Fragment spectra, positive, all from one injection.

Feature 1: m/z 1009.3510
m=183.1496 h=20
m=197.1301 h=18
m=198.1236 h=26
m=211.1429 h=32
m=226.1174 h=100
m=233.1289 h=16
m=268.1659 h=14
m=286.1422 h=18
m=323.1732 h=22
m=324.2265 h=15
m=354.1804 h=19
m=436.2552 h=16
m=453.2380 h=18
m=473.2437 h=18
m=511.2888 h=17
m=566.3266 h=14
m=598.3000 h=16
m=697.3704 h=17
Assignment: No confident match or formula. RT 312 s.

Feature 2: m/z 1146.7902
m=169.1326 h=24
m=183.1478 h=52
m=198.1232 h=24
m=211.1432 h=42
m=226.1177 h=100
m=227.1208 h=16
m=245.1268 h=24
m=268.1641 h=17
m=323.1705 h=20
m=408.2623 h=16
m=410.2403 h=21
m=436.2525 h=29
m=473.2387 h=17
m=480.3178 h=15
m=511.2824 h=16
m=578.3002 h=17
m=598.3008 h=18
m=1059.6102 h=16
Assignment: Not annotated. RT 300 s.

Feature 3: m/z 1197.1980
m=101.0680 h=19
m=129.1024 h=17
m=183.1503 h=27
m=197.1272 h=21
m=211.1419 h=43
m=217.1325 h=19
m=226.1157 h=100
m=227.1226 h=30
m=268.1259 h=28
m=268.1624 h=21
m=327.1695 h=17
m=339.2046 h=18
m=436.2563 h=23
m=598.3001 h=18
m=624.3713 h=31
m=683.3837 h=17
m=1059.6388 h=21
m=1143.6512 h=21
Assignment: Small ions: 129.1024 C6H13N2O+. RT 306 s.

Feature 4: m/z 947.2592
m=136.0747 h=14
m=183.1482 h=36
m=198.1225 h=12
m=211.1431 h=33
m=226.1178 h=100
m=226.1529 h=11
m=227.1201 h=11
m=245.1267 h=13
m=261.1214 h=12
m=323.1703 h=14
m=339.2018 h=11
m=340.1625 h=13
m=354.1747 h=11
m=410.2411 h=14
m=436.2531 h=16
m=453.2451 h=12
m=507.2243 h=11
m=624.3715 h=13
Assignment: No confident match or formula. RT 302 s.

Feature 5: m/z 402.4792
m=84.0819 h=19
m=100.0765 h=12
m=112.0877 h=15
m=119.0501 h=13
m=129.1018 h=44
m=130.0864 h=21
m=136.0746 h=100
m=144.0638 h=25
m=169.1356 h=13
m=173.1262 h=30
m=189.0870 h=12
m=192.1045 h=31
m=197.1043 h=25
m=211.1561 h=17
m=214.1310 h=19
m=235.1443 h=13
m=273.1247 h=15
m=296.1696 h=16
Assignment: Small ions: 130.0864 C6H12NO2+. RT 182 s.

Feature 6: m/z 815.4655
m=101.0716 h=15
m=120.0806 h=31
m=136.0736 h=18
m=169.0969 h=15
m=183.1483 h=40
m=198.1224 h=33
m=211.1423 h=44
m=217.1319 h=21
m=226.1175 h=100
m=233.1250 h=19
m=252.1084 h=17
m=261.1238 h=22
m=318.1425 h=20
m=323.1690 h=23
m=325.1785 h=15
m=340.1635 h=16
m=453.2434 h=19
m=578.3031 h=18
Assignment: Small ions: 169.0969 C8H13N2O2+, 120.0806 C8H10N+. RT 303 s.

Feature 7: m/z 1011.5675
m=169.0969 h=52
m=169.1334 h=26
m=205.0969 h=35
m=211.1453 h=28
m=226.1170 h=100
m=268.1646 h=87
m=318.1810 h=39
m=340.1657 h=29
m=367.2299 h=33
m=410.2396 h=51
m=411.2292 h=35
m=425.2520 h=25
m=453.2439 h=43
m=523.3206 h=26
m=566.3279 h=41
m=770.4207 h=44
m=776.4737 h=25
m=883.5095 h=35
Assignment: Small ions: 169.1334 C9H17N2O+, 169.0969 C8H13N2O2+. RT 265 s.

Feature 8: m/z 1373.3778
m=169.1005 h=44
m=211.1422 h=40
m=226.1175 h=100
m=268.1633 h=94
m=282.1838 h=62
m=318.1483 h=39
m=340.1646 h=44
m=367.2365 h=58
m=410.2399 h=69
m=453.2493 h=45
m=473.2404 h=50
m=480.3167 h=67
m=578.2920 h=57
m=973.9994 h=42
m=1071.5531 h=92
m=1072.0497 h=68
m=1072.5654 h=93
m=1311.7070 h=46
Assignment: Small ions: 169.1005 C13H13+. RT 287 s.

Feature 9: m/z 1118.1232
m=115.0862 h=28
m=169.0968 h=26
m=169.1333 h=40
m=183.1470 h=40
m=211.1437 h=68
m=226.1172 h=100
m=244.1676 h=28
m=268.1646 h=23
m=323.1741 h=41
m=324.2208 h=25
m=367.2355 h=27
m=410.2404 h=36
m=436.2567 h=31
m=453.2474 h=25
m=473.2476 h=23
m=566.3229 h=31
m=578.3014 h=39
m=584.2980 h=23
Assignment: Small ions: 169.1333 C9H17N2O+, 115.0862 C5H11N2O+. RT 313 s.

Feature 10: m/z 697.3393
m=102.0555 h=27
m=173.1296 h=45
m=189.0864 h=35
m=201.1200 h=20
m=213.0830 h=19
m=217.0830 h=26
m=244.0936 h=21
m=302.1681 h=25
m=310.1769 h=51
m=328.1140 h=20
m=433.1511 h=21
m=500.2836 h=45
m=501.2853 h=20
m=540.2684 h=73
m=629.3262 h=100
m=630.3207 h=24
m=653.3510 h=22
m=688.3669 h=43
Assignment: Precursor loses CO2 to 653.3510. Small ions: 102.0555 C4H8NO2+. RT 191 s.

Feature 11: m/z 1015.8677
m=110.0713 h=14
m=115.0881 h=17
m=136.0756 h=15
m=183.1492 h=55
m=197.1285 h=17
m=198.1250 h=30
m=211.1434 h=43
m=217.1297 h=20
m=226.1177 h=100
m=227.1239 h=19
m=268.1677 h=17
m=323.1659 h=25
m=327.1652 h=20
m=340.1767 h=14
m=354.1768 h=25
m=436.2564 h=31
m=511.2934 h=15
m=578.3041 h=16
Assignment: Small ions: 136.0756 C8H10NO+, 110.0713 C5H8N3+. RT 322 s.

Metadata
Organism: Homo sapiens
Instrument: maXis
Sample: extract: methanol-water (4:1); clinical group: healthy; material: breast milk; method: positive ESI, C18 RP-UPLC, maXis Impact, 10 uL injection
Tags: breast milk, GNPS, SEED CMI
